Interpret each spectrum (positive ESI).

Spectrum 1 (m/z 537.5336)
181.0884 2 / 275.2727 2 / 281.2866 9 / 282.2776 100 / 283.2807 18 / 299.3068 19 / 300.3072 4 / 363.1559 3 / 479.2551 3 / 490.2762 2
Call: Ion C34H69N2O2+, likely [M+H]+ of C34H68N2O2; structure open. A better scan would help confirm this. Observed at 11.0 min.
Structure candidates for C34H68N2O2 [M+H]+, most likely first: N-[2-(hexadecanoylamino)ethyl]hexadecanamide, CCCCCCCCCCCCCCCC(=O)NCCNC(=O)CCCCCCCCCCCCCCC, p=22%; 2-hexyl-N-[2-(2-hexyldecanoylamino)ethyl]decanamide, CCCCCCCCC(CCCCCC)C(=O)NCCNC(=O)C(CCCCCC)CCCCCCCC, p=3%; not listed, p=75%
Peak formulas, by exact mass: 282.2776 C18H36NO+

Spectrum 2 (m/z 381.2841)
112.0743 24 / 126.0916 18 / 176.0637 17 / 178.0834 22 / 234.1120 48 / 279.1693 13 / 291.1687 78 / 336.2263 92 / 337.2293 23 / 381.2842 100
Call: Ion C20H37N4O3+, likely [M+H]+ of C20H36N4O3; structure open. Observed at 11.4 min.

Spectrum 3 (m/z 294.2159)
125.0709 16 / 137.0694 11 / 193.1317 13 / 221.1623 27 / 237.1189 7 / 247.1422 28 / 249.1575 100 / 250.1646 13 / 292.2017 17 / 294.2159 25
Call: Best ion formula, uncertain: C16H28N3O2+. Observed at 12.0 min.
Peak formulas, by exact mass: 137.0694 C7H9N2O+ (C9H19NO lost); 193.1317 C11H17N2O+ (C5H11NO lost); 221.1623 C13H21N2O+ (C3H7NO lost); 249.1575 C14H21N2O2+ (C2H7N lost); 250.1646 C14H22N2O2+•; 294.2159 C16H28N3O2+ precursor

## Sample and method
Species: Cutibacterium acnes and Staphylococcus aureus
Acquired on: maXis
Sample: medium: BHI liquid medium; method: C18 reversed phase, ESI positive, maXis Q-TOF; setting: anaerobic culture; strain: KPA171202 and JE2; material: culture supernatant XAD16 extract; treatment: coculture
Title: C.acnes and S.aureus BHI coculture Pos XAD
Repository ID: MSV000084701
